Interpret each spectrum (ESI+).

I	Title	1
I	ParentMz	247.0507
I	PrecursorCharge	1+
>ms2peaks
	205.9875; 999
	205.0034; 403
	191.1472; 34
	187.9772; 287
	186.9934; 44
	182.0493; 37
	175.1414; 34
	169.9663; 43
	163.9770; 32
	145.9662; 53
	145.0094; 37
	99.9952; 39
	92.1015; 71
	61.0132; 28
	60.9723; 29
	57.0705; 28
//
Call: Reads as inorganic or metal-containing ion. RT 212 s. Collision energy 30.

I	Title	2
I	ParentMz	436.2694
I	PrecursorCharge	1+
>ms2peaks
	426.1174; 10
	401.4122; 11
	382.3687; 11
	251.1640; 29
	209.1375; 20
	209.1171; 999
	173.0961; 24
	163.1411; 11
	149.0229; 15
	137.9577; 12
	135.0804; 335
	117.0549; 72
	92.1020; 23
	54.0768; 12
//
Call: Likely CC(C)OCC(O)COc1ccc(C(C)(C)c2ccc(OCC(O)CO)cc2)cc1 (C24H34O6, [M+NH4]+). Class: Benzene and substituted derivatives. RT 211 s. Collision energy 30.
Ranked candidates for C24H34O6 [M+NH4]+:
- 0.78 CC(C)OCC(O)COc1ccc(C(C)(C)c2ccc(OCC(O)CO)cc2)cc1
- 0.22 not listed
Assigned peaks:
- 117.0549 = C5H9O3+
- 135.0804 = C9H11O+
- 209.1171 = C12H17O3+

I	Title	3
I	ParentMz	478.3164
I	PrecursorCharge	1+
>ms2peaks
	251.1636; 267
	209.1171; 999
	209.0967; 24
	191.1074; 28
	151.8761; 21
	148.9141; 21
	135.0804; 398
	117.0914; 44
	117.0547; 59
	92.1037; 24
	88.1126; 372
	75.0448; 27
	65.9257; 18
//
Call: Tentative composition C27H44NO6+. Class: Benzene and substituted derivatives. RT 212 s. Collision energy 30.
Assigned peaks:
- 117.0547 = C5H9O3+
- 117.0914 = C6H13O2+
- 135.0804 = C9H11O+
- 209.1171 = C12H17O3+

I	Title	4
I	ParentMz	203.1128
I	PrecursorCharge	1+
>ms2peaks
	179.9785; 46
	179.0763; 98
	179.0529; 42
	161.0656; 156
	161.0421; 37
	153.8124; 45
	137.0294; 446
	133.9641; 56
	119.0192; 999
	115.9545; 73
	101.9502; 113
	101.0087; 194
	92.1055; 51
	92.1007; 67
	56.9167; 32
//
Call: Reads as magnesium adduct ion (MgC8H19O4+). RT 211 s. Collision energy 30.

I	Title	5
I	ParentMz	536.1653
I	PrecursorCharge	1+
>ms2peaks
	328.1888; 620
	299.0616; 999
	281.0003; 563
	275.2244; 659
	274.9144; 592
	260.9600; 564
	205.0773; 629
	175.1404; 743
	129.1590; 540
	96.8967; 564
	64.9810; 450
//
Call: Reads as siloxane background ion. This scan alone may not settle the call. RT 210 s. Collision energy 30.

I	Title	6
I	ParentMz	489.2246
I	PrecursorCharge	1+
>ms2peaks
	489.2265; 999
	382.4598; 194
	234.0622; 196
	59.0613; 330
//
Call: The ion is C28H34NaO6+. This ion alone may not settle the call. RT 212 s. Collision energy 30.

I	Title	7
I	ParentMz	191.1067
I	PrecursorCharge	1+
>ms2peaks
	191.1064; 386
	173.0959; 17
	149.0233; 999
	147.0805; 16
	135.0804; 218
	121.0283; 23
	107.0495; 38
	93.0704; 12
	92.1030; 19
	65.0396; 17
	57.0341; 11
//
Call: The ion is C12H15O2+. This ion alone may not settle the call. Much of the strong signal is not assigned to this ion. RT 209 s. Collision energy 30.

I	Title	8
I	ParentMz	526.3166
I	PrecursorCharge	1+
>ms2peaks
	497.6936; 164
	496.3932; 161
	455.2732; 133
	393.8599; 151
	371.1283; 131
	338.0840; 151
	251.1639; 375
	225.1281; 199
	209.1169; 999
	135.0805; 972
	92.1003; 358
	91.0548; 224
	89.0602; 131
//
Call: C31H44NO6+; most likely C31H40O6 as [M+NH4]+. No structure assigned. Class: Benzene and substituted derivatives. RT 211 s. Collision energy 30.
Ranked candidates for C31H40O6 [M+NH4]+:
- 0.21 CC(C)OCC(O)COc1ccc(C(C)(C)c2ccc(OCC(O)COCc3ccccc3)cc2)cc1 (in silico)
- 0.79 not listed
Assigned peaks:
- 91.0548 = C7H7+
- 135.0805 = C9H11O+
- 209.1169 = C12H17O3+
- 225.1281 = C16H17O+

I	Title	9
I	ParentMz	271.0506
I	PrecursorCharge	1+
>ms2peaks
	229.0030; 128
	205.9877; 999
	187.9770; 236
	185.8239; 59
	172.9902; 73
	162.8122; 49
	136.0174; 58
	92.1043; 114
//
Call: Reads as inorganic or metal-containing ion. The spectrum may be mixed. RT 211 s. Collision energy 30.

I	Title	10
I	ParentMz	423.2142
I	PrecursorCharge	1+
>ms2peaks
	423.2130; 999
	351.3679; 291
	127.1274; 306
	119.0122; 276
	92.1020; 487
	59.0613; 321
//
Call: The ion is C24H32NaO5+. This ion alone may not settle the call. Much of the strong signal is not assigned to this ion. RT 213 s. Collision energy 30.

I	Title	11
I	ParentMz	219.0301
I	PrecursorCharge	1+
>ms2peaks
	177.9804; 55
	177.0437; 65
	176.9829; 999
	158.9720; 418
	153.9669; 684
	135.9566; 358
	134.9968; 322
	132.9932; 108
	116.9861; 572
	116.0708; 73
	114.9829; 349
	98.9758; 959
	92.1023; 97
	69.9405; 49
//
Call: Reads as inorganic or metal-containing ion. The spectrum may be mixed. RT 213 s. Collision energy 30.

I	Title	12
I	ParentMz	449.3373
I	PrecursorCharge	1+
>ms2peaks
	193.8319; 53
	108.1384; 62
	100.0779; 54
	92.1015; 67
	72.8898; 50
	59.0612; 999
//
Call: Tentative composition C26H45N2O4+. RT 209 s. Collision energy 30.
Ranked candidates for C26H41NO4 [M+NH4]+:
- 0.12 CC(CCC(=O)NCC(=O)O)C1CCC2C3CC=C4CC(O)CCC4(C)C3CCC12C
- 0.04 CC12CCC3C(CCC4CC(OC(=O)CCN5CCOCC5)CCC43C)C1CCC2=O
- 0.84 not listed
Assigned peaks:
- 59.0612 = C2H7N2+

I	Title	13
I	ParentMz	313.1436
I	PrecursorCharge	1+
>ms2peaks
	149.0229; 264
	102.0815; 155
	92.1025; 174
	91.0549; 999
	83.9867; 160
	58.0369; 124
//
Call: [M+H]+ of C19H20O4; probably Benzyl butyl phthalate, CCCCOC(=O)c1ccccc1C(=O)OCc1ccccc1 or a near isomer. Class: Benzene and substituted derivatives. This scan alone may not settle the call. RT 213 s. Collision energy 30.
Ranked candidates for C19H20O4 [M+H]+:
- 0.84 Benzyl butyl phthalate, CCCCOC(=O)c1ccccc1C(=O)OCc1ccccc1
- 0.16 not listed
Assigned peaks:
- 91.0549 = C7H7+
- 149.0229 = C8H5O3+

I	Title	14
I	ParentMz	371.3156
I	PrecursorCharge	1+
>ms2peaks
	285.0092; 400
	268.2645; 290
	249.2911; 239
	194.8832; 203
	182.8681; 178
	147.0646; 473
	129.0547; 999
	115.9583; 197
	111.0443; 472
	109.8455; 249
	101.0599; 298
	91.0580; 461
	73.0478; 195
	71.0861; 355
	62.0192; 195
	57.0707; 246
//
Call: The ion is C22H43O4+. This scan alone may not settle the call. RT 211 s. Collision energy 30.

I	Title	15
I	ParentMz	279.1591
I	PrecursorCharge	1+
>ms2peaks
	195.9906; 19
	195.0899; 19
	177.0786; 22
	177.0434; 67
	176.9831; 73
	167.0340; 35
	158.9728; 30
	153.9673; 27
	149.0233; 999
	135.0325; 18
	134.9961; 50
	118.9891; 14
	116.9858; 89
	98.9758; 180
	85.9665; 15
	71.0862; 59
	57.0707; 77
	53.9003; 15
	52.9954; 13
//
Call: Tentatively MEHP, CCCCC(CC)COC(=O)c1ccccc1C(=O)O (C16H22O4, [M+H]+). Class: Benzene and substituted derivatives. RT 212 s. Collision energy 30.
Ranked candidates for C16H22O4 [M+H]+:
- 0.55 MEHP, CCCCC(CC)COC(=O)c1ccccc1C(=O)O
- 0.08 Dibutyl phthalate, CCCCOC(=O)c1ccccc1C(=O)OCCCC
- 0.06 Octyl hydrogen phthalate, CCCCCCCCOC(=O)c1ccccc1C(=O)O
- 0.04 Diisobutyl phthalate, CC(C)COC(=O)c1ccccc1C(=O)OCC(C)C
- 0.27 not listed
Assigned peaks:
- 57.0707 = C4H9+
- 71.0862 = C5H11+
- 149.0233 = C8H5O3+

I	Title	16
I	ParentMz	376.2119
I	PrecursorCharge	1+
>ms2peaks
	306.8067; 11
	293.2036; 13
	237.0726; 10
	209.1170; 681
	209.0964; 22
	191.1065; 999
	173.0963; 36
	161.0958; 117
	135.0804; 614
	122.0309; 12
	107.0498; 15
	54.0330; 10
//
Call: Likely Bisphenol A (2,3-dihydroxypropyl) glycidyl ether, CC(C)(c1ccc(OCC(O)CO)cc1)c1ccc(OCC2CO2)cc1 (C21H26O5, [M+NH4]+). Class: Benzene and substituted derivatives. RT 213 s. Collision energy 30.
Ranked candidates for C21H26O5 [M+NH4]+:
- 0.88 Bisphenol A (2,3-dihydroxypropyl) glycidyl ether, CC(C)(c1ccc(OCC(O)CO)cc1)c1ccc(OCC2CO2)cc1
- 0.12 not listed
Assigned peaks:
- 135.0804 = C9H11O+
- 161.0958 = C11H13O+
- 191.1065 = C12H15O2+ (piece *C(C)(C)c1ccc(OCC2CO2)cc1)
- 209.1170 = C12H17O3+ (piece *C(C)(C)c1ccc(OCC(O)CO)cc1)

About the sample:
Source: Homo sapiens
Acquired on: Thermo Q Exactive Orbitrap
Method: lipidomics, positive mode
Material: cultured CD34+-derived reticulocytes
Extract: MeOH:MeCN:H2O (5:3:2)
Study: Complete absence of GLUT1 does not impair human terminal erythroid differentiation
